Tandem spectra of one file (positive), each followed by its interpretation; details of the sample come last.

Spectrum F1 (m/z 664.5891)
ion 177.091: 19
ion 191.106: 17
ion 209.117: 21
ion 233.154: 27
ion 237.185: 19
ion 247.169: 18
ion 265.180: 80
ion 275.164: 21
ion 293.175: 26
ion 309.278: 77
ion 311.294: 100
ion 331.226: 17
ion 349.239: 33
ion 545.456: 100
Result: Formula candidates: C41H78NO5+ (88% of fragment height). If right, neutral C41H74O5, [M+NH4]+. If C41H78NO5+: main product ions: 349.239 C21H33O4+, 331.226 C21H31O3+, 311.294 C20H39O2+, 309.278 C20H37O2+, 293.175 C17H25O4+, 275.164 C17H23O3+, 265.180 C16H25O3+, 247.169 C16H23O2+, 237.185 C15H25O2+, 233.154 C15H21O2+, 209.117 C12H17O3+, 191.106 C12H15O2+, 177.091 C11H13O2+. Retention 7.6 min.

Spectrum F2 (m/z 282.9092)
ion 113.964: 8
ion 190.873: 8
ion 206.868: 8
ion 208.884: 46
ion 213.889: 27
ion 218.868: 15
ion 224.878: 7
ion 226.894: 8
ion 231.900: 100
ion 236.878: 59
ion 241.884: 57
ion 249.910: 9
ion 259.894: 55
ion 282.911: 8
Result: Reads as inorganic or metal-containing ion. Retention 7.8 min.

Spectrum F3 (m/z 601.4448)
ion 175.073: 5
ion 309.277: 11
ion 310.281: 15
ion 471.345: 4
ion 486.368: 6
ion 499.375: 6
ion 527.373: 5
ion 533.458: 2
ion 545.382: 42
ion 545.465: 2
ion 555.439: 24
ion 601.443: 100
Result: Tentative composition C35H62NaO6+. This ion alone may not settle the call. Retention 7.5 min.
Peak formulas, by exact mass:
  175.073 = C9H12NaO2+
  309.277 = C18H38NaO2+
  471.345 = C28H48NaO4+
  486.368 = C29H51NaO4+•
  499.375 = C30H52NaO4+
  527.373 = C31H52NaO5+ (C4H10O lost)
  545.382 = C31H54NaO6+ (C4H8 lost)
  555.439 = C34H60NaO4+ (CH2O2 lost)
  601.443 = C35H62NaO6+ precursor

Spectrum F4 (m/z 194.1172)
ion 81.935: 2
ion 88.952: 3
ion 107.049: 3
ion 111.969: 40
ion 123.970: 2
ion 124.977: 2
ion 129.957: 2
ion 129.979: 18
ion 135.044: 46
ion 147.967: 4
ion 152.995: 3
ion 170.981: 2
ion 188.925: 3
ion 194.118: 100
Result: Tentative composition C11H16NO2+. A better scan would help confirm this. Retention 7.7 min.

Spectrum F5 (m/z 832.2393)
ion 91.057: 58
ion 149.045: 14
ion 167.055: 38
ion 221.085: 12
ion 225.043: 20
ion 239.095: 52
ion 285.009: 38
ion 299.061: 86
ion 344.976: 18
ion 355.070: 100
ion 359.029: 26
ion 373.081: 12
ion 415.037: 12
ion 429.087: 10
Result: Reads as siloxane background ion. Retention 7.5 min.

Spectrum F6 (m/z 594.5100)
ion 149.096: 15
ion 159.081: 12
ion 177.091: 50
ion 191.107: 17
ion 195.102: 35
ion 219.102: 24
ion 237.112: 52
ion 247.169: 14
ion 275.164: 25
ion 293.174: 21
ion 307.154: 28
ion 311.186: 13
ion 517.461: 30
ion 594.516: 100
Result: Formula candidates: C36H68NO5+ (96% of fragment height). If C36H68NO5+: peaks explained: 517.461 C34H61O3+, 311.186 C17H27O5+, 293.174 C17H25O4+, 275.164 C17H23O3+, 247.169 C16H23O2+, 237.112 C13H17O4+, 219.102 C13H15O3+, 195.102 C11H15O3+, 191.107 C12H15O2+, 177.091 C11H13O2+, 159.081 C11H11O+, 149.096 C10H13O+. Retention 7.4 min.

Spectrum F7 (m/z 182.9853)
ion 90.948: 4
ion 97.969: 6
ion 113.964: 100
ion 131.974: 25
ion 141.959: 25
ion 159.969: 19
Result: Reads as inorganic or metal-containing ion. Retention 7.8 min.

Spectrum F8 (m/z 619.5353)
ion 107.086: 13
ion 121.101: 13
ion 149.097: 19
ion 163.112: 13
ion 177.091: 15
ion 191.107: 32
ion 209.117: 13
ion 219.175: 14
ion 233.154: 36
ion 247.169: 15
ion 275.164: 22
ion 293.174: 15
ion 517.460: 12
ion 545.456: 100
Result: Small ions: 163.112 C11H15O+, 149.097 C10H13O+, 121.101 C9H13+, 107.086 C8H11+. Retention 7.5 min.

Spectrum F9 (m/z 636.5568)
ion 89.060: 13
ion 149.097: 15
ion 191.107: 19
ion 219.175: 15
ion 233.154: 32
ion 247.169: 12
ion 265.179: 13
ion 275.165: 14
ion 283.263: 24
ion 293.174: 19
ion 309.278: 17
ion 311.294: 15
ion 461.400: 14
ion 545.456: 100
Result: Likely formula C39H70O5 ([M+NH4]+, ion C39H74NO5+). Retention 7.5 min.
Peak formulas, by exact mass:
  149.097 = C10H13O+
  191.107 = C12H15O2+
  219.175 = C15H23O+
  233.154 = C15H21O2+
  247.169 = C16H23O2+
  265.179 = C16H25O3+
  275.165 = C17H23O3+
  283.263 = C18H35O2+
  293.174 = C17H25O4+
  309.278 = C20H37O2+
  311.294 = C20H39O2+
  461.400 = C30H53O3+

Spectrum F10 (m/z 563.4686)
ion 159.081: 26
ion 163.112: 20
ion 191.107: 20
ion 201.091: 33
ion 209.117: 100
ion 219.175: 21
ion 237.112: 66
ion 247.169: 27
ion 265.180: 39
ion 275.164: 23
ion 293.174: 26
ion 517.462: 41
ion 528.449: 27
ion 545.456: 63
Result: Likely formula C35H62O5 ([M+H]+, ion C35H63O5+). A better scan would help confirm this. Retention 7.3 min.
Peak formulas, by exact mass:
  159.081 = C11H11O+
  163.112 = C11H15O+
  191.107 = C12H15O2+
  201.091 = C13H13O2+
  209.117 = C12H17O3+
  219.175 = C15H23O+
  237.112 = C13H17O4+
  247.169 = C16H23O2+
  265.180 = C16H25O3+
  275.164 = C17H23O3+
  293.174 = C17H25O4+
  517.462 = C34H61O3+ (CH2O2 lost)
  545.456 = C35H61O4+ (H2O lost)

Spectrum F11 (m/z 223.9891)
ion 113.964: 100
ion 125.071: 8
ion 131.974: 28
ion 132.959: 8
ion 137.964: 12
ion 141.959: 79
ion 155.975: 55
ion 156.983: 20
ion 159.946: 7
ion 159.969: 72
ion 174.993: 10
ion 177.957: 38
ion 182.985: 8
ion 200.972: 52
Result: Reads as inorganic or metal-containing ion. Retention 7.7 min.

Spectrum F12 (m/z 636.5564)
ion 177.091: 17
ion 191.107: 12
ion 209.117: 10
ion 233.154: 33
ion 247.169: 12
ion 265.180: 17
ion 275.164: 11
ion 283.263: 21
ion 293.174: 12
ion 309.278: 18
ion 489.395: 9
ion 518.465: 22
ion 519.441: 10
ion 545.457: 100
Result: Likely formula C39H70O5 ([M+NH4]+, ion C39H74NO5+). Retention 7.7 min.
Peak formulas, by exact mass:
  177.091 = C11H13O2+
  191.107 = C12H15O2+
  209.117 = C12H17O3+
  233.154 = C15H21O2+
  247.169 = C16H23O2+
  265.180 = C16H25O3+
  275.164 = C17H23O3+
  283.263 = C18H35O2+
  293.174 = C17H25O4+
  309.278 = C20H37O2+
  519.441 = C33H59O4+

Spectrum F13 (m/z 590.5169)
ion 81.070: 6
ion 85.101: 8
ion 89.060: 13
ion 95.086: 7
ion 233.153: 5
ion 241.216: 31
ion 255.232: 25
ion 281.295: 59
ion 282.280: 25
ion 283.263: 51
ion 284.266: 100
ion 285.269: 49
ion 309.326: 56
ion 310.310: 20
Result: Small ions: 95.086 C7H11+, 89.060 C4H9O2+, 85.101 C6H13+, 81.070 C6H9+. Retention 7.3 min.

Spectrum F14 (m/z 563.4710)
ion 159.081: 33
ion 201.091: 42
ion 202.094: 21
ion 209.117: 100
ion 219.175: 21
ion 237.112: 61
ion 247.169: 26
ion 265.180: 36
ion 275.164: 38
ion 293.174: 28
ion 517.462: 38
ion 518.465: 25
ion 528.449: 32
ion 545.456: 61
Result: No confident match or formula. Retention 7.3 min.

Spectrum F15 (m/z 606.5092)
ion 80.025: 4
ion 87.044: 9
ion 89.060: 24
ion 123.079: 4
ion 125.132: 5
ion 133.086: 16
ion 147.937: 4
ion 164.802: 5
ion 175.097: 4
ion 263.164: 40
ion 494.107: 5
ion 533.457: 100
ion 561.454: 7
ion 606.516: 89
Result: Small ions: 133.086 C6H13O3+, 89.060 C4H9O2+, 87.044 C4H7O2+. Retention 7.7 min.

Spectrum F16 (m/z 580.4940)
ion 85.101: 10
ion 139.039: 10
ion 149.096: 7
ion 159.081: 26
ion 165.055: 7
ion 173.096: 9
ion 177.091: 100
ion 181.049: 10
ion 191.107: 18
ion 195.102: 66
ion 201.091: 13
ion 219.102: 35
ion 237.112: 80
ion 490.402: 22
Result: Tentative composition C35H66NO5+. Retention 7.4 min.
Peak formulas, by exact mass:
  85.101 = C6H13+
  139.039 = C7H7O3+
  149.096 = C10H13O+
  159.081 = C11H11O+
  165.055 = C9H9O3+
  173.096 = C12H13O+
  177.091 = C11H13O2+
  181.049 = C9H9O4+
  191.107 = C12H15O2+
  195.102 = C11H15O3+
  201.091 = C13H13O2+
  219.102 = C13H15O3+
  237.112 = C13H17O4+
  490.402 = C31H54O4+•

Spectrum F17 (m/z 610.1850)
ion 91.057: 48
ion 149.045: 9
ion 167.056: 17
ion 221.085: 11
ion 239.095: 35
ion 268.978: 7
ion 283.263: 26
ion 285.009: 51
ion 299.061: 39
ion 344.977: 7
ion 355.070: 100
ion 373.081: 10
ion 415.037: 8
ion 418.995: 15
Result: Reads as siloxane background ion. Retention 7.6 min.

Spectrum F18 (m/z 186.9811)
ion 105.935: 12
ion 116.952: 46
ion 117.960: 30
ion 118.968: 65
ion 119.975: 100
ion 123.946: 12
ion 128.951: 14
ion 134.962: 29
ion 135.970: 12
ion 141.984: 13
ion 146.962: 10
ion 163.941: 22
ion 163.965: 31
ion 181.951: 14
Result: Reads as inorganic or metal-containing ion. Retention 7.9 min.

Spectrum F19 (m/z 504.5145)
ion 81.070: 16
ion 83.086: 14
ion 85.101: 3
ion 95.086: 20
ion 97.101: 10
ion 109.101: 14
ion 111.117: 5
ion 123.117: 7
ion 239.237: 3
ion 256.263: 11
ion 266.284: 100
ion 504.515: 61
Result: Tentatively N-[(9Z,12Z)-octadeca-9,12-dienyl]hexadecanamide, CCCCCC=CCC=CCCCCCCCCNC(=O)CCCCCCCCCCCCCCC or a related isomer (C34H65NO, [M+H]+). Retention 7.4 min.
Candidates, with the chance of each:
  N-[(9Z,12Z)-octadeca-9,12-dienyl]hexadecanamide, CCCCCC=CCC=CCCCCCCCCNC(=O)CCCCCCCCCCCCCCC as [M+H]+, p=0.52
  N-[(Z)-18-hydroxyoctadec-9-enyl]hexadecanamide, CCCCCCCCCCCCCCCC(=O)NCCCCCCCCC=CCCCCCCCCO as [M+H-H2O]+, p=0.05
  N-[(E,2S,3R)-3-hydroxyoctadec-4-en-2-yl]hexadecanamide, CCCCCCCCCCCCCC=CC(O)C(C)NC(=O)CCCCCCCCCCCCCCC as [M+H-H2O]+, p=0.04
  not listed, p=0.39
Peak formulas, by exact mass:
  81.070 = C6H9+
  83.086 = C6H11+
  95.086 = C7H11+
  97.101 = C7H13+
  109.101 = C8H13+
  111.117 = C8H15+
  123.117 = C9H15+
  256.263 = C16H34NO+
  266.284 = C18H36N+
  504.515 = C34H66NO+ precursor

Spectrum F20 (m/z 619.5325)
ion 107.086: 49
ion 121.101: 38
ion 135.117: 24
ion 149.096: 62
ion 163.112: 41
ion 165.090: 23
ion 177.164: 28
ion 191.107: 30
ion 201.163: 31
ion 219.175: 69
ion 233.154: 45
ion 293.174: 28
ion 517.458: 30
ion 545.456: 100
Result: Formula candidates: C39H71O5+ (95% of fragment height). If right, neutral C39H70O5, [M+H]+. If C39H71O5+: fragment formulas: 545.456 C35H61O4+, 293.174 C17H25O4+, 233.154 C15H21O2+, 219.175 C15H23O+, 201.163 C15H21+, 191.107 C12H15O2+, 177.164 C13H21+, 165.090 C10H13O2+, 163.112 C11H15O+, 149.096 C10H13O+, 135.117 C10H15+, 121.101 C9H13+, 107.086 C8H11+. Retention 7.4 min.

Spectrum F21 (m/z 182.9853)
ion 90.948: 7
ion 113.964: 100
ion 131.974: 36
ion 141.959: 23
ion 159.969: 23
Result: Reads as inorganic or metal-containing ion. Retention 7.9 min.

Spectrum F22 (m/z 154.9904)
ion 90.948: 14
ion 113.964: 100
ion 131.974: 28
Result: Reads as inorganic or metal-containing ion. Retention 7.8 min.

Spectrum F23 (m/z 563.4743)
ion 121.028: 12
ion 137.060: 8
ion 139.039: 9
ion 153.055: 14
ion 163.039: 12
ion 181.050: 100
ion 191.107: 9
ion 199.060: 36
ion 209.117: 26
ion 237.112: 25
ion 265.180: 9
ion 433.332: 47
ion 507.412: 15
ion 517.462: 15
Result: Precursor loses C4H8 to 507.412. Small ions: 153.055 C8H9O3+. Retention 7.4 min.

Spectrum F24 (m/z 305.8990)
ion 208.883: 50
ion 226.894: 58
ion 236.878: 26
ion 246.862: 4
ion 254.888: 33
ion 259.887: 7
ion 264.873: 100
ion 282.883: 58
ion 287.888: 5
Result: Reads as inorganic or metal-containing ion. Retention 7.8 min.

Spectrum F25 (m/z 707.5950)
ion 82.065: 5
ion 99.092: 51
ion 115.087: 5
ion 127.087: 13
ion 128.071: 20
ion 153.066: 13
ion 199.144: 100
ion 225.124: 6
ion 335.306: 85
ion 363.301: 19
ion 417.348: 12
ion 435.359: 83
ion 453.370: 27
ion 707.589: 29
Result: Small ions: 128.071 C6H10NO2+, 127.087 C6H11N2O+, 115.087 C5H11N2O+, 99.092 C5H11N2+, 82.065 C5H8N+. Formula candidates: C42H79N2O6+ (100% of fragment height). Retention 7.4 min.

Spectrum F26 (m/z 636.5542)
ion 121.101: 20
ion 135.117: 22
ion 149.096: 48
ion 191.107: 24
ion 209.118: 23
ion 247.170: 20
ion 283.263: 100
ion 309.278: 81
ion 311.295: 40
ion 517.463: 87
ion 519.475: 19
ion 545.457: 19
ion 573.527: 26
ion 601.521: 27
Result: Likely formula C39H70O5 ([M+NH4]+, ion C39H74NO5+). Retention 7.4 min.
Peak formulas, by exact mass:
  121.101 = C9H13+
  135.117 = C10H15+
  149.096 = C10H13O+
  191.107 = C12H15O2+
  209.118 = C12H17O3+
  247.170 = C16H23O2+
  283.263 = C18H35O2+
  309.278 = C20H37O2+
  311.295 = C20H39O2+
  517.463 = C34H61O3+
  573.527 = C38H69O3+ (CH5NO2 lost)
  601.521 = C39H69O4+ (H2O + NH3 lost)

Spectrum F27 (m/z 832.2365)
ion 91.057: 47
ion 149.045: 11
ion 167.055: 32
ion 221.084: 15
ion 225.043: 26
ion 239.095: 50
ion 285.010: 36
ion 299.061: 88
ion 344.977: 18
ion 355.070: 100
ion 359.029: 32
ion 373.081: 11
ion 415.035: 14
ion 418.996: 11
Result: Reads as siloxane background ion. Retention 7.5 min.

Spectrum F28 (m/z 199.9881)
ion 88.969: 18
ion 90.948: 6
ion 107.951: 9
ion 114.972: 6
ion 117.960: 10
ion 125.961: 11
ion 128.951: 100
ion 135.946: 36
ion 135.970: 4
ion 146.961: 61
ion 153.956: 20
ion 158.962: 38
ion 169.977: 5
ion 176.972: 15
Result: Reads as inorganic or metal-containing ion. Retention 7.8 min.

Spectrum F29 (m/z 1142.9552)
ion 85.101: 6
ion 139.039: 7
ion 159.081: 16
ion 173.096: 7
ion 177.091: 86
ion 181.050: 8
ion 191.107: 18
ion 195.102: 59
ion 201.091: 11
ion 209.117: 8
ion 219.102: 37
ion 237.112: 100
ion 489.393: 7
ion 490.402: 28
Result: Small ions: 139.039 C7H7O3+, 85.101 C6H13+. Retention 7.4 min.

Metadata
Sample origin: Amycolatopsis
MS platform: Q-Exactive
Preparation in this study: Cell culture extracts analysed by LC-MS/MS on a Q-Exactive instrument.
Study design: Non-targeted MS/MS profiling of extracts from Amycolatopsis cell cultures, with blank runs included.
Method: Q-Exactive LC-MS/MS
Material: cell culture extract
Dataset: Amycolatopsis Extracts
MassIVE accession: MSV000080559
